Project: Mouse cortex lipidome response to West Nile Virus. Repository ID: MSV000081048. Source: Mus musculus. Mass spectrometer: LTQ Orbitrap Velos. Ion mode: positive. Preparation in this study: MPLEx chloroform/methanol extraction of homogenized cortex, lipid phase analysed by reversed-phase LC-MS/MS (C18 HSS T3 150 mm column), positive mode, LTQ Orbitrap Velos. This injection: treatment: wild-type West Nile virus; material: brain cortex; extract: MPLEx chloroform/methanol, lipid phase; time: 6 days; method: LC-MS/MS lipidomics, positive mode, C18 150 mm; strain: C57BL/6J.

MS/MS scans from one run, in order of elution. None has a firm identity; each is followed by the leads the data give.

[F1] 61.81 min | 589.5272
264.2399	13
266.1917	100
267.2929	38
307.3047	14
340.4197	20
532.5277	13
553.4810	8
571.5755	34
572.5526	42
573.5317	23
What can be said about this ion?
Ion formula probably C37H69N2O3+. This ion alone may not settle the call.

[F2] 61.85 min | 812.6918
184.0827	3
207.9808	7
605.5771	7
627.6048	8
650.6937	100
671.6744	18
714.5295	4
725.5916	8	C43H81O8+ (loss of C5H13N)
753.6602	7	C46H89O7+ (loss of C2H5NO)
794.7979	5
Identity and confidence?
The ion is C48H94NO8+. A better scan would help confirm this.

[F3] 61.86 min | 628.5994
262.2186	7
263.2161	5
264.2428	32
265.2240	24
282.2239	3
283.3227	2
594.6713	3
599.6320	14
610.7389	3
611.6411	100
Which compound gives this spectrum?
The ion is C42H78NO2+. A better scan would help confirm this. Much of the strong signal is not assigned to this ion.

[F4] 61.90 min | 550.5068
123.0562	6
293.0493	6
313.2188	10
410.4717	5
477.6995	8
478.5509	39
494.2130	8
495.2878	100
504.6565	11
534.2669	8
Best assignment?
Ion formula probably C35H66NO3+. The selected precursor is its M+2 isotope peak.

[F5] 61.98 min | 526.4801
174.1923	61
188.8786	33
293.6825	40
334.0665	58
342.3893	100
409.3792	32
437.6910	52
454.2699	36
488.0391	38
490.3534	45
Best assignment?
Ion formula probably C32H64NO4+. A better scan would help confirm this. Much of the strong signal is not assigned to this ion.

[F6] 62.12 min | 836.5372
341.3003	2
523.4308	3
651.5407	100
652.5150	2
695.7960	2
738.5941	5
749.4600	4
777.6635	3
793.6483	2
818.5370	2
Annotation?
Ion formula probably C46H79NO10P+.

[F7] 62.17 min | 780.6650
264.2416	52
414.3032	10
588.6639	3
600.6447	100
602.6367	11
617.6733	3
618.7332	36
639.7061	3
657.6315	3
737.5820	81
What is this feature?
The ion is C47H90NO7+. A better scan would help confirm this. Much of the strong signal is not assigned to this ion.

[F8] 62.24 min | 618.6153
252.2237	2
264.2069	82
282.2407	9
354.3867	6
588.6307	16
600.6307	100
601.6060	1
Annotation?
The ion is C41H80NO2+. A better scan would help confirm this. Much of the strong signal is not assigned to this ion.

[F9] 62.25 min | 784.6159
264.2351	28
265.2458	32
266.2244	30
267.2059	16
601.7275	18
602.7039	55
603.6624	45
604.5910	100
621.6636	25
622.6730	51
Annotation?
Tentatively the lipid PE 40:1 (C45H88NO8P, [M+H-H2O]+).

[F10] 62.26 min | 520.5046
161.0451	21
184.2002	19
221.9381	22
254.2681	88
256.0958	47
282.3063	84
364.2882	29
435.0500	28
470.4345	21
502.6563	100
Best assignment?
Ion formula probably C34H66NO2+. A better scan would help confirm this. Much of the strong signal is not assigned to this ion.

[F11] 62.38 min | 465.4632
95.0855	17	C7H11+
97.1011	13	C7H13+
109.1011	13	C8H13+
111.1168	8	C8H15+
123.1167	9	C9H15+
137.1322	5	C10H17+
139.1115	4	C9H15O+
149.1322	4	C11H17+
411.4189	54	C27H55O2+ (loss of C4H6)
465.4657	100	C31H61O2+ (precursor)
Best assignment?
Ion formula probably C31H61O2+. This ion alone may not settle the call.

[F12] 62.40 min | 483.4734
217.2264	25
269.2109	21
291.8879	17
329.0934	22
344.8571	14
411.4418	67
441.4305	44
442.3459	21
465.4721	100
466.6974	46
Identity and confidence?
Ion formula probably C31H63O3+. A better scan would help confirm this.

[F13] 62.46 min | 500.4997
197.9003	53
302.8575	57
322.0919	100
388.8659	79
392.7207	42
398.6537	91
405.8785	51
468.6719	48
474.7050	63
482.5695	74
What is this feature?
Likely inorganic or metal-containing ion.

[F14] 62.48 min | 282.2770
95.0854	10	C7H11+
97.1010	15	C7H13+
111.1167	10	C8H15+
114.0911	13	C6H12NO+
128.1067	10	C7H14NO+
135.1165	13	C10H15+
149.1322	11	C11H17+
247.2413	35	C18H31+ (loss of H2O + NH3)
265.2520	30	C18H33O+ (loss of NH3)
282.2786	100	C18H36NO+ (precursor)
Annotation?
Tentatively the lipid FA 18:1 amide (C18H35NO, [M+H]+).

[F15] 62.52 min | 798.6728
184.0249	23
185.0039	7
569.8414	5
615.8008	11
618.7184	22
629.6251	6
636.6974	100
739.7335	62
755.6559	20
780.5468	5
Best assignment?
Ion formula probably C47H92NO8+. A better scan would help confirm this.
